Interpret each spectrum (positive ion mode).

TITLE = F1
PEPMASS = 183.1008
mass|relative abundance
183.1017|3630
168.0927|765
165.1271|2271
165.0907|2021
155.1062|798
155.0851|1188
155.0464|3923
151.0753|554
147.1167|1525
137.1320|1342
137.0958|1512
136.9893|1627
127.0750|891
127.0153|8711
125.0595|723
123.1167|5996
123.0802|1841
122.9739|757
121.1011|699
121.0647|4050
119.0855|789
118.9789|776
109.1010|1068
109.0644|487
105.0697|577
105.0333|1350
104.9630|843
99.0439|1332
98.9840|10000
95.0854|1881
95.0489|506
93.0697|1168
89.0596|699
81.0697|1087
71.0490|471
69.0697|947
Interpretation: Likely formula C10H14O3 ([M+H]+, ion C10H15O3+). Observed at 16.6 min.

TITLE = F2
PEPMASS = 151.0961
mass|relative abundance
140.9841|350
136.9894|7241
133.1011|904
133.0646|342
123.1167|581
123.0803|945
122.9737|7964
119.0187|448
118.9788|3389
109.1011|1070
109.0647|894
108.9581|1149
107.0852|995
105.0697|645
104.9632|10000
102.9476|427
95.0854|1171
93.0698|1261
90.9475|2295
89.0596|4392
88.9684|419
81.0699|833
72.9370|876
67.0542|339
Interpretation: Likely formula C6H14O4 ([M+H]+, ion C6H15O4+). Some main peaks are unassigned, so the spectrum may be mixed. Observed at 16.6 min.

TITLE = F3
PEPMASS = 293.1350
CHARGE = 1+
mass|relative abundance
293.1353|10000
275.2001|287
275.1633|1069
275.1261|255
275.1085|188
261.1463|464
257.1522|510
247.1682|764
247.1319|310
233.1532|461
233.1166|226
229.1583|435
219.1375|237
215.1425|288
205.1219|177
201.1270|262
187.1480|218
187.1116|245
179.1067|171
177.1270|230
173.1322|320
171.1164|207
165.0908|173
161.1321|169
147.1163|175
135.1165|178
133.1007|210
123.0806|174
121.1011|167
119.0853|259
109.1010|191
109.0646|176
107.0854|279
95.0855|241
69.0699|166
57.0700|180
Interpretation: Ion formula C14H22NaO5+; adduct and structure open. Another ion of the same compound would help confirm this. Observed at 16.6 min.

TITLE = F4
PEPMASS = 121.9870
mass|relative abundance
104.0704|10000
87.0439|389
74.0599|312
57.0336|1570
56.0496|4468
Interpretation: Not annotated. Observed at 16.7 min.

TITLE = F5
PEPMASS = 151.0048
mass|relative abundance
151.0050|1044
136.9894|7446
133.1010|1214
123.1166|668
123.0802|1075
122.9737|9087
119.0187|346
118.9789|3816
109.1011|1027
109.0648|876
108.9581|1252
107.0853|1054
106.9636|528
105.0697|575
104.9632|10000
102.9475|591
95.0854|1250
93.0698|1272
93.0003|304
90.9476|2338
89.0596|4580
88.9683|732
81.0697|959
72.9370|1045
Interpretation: Reads as inorganic or metal-containing ion. Observed at 16.7 min.

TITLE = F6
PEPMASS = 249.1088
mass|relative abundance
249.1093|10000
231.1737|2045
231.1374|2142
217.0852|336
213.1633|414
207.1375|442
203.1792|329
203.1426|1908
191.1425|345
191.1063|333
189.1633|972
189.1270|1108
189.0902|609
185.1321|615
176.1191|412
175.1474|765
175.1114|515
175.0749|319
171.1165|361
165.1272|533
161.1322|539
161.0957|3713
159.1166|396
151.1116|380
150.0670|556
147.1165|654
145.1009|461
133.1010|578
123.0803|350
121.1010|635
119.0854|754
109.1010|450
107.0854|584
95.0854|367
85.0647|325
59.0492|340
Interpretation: Ion formula probably C12H18NaO4+. Observed at 16.8 min.

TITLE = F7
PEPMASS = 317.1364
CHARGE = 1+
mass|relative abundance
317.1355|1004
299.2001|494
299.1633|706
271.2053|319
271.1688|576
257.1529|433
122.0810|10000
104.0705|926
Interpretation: Ion formula probably C16H22NaO5+. Another ion of the same compound would help confirm this. Some main peaks are unassigned, so the spectrum may be mixed. Observed at 16.6 min.

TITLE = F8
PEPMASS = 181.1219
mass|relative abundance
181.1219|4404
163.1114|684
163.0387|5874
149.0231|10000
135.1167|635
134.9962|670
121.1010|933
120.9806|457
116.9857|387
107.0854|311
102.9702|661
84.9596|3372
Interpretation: Likely formula C11H16O2 ([M+H]+, ion C11H17O2+). Some main peaks are unassigned, so the spectrum may be mixed. Observed at 16.7 min.

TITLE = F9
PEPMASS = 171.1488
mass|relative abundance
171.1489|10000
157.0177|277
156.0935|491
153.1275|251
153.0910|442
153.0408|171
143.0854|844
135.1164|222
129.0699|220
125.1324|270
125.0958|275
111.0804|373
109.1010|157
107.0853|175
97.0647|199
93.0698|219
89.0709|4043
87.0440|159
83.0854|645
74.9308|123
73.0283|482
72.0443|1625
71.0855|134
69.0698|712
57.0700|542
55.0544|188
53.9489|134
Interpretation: [M+H]+ of C9H18N2O; a weak lead is 3-Cyclohexyl-1,1-dimethylurea, CN(C)C(=O)NC1CCCCC1 or something close to it. Observed at 16.7 min.
Structure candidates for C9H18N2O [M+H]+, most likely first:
0.32 3-Cyclohexyl-1,1-dimethylurea, CN(C)C(=O)NC1CCCCC1
0.68 none of these

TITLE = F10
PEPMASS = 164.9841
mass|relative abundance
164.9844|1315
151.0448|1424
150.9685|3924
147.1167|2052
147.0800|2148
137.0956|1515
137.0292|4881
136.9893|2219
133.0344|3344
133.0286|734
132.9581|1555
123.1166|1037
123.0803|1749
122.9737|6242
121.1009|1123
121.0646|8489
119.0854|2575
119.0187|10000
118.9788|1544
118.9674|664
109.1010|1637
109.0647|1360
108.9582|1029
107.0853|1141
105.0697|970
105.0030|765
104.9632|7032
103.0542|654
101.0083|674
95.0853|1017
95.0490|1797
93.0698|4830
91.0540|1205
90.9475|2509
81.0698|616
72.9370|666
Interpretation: Probably not a sample metabolite as such: iron adduct ion, FeC3H9O4+. A better scan would help confirm this. Observed at 16.8 min.

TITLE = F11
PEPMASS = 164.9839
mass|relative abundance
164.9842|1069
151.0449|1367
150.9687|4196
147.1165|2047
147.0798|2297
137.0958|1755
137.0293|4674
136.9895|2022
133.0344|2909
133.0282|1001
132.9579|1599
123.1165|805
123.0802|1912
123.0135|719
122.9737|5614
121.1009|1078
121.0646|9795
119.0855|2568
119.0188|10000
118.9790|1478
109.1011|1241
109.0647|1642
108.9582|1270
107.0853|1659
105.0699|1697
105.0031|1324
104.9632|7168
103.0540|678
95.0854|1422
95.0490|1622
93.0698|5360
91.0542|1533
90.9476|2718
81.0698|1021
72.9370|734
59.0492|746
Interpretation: Neutral losses: CO to 136.9895, CH4O to 132.9579, C2H2O to 122.9737, C2H4O2 to 104.9632. Observed at 16.5 min.

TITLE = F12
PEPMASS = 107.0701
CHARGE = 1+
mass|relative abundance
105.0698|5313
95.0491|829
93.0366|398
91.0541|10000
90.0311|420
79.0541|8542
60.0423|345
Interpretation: Ion formula probably C4H11O3+. The call may need more than this one scan. Observed at 16.6 min.

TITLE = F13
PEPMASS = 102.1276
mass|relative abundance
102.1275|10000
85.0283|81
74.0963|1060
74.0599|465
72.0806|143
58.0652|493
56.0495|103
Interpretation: Likely Triethylamine, CCN(CC)CC (C6H15N, [M+H]+). Class: Organonitrogen compounds. Observed at 16.6 min.
Structure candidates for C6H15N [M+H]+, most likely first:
0.76 Triethylamine, CCN(CC)CC
0.24 none of these

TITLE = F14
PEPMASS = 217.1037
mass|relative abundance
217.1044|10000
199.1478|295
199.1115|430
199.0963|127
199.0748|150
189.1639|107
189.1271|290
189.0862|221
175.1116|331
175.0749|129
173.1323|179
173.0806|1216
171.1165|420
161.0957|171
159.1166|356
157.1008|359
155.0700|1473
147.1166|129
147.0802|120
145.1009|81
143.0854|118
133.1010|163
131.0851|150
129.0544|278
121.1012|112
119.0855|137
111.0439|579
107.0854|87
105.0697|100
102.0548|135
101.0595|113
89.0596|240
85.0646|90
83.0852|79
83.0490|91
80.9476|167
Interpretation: Tentative formulas, best first: C8H18NaO5+, score 0.10. Small ions: 173.0806 C8H13O4+, 171.1165 C13H15+, 157.1008 C12H13+. Observed at 16.5 min.

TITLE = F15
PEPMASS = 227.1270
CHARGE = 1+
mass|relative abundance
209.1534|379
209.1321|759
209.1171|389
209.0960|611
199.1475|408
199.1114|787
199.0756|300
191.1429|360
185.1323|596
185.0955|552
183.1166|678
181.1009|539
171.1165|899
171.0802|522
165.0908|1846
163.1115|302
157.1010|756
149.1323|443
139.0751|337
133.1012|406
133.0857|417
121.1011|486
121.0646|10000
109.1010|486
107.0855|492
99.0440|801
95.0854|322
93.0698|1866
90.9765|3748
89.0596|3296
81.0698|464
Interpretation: Peaks explained: 165.0908 C10H13O2+, 121.0646 C8H9O+, 107.0855 C8H11+, 99.0440 C5H7O2+, 93.0698 C7H9+, 89.0596 C4H9O2+. Tentatively 2-[2-(2-phenoxyethoxy)ethoxy]ethanol, OCCOCCOCCOc1ccccc1 (C12H18O4, [M+H]+). Observed at 16.7 min.
Structure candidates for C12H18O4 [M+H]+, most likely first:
0.57 2-[2-(2-phenoxyethoxy)ethoxy]ethanol, OCCOCCOCCOc1ccccc1
0.05 2-[1-(2-phenoxyethoxy)ethoxy]ethanol, CC(OCCO)OCCOc1ccccc1
0.38 none of these

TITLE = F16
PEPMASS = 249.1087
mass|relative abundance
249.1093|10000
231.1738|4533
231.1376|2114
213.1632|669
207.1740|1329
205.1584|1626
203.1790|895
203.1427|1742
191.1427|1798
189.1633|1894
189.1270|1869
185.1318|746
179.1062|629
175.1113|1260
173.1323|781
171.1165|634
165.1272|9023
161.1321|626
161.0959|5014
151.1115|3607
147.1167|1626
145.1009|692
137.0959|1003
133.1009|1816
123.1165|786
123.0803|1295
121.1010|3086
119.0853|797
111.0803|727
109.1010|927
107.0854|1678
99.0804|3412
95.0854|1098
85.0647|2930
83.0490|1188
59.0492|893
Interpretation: Small ions: 165.1272 C11H17O+, 151.1115 C10H15O+, 99.0804 C6H11O+. Observed at 16.5 min.

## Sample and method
Mass spectrometer: Q Exactive HF
Setting: river, Luxembourg monitoring
Extract: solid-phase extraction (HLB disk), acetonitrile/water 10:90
Method: LC-HRMS Q Exactive HF, positive mode
Material: river surface water
Study: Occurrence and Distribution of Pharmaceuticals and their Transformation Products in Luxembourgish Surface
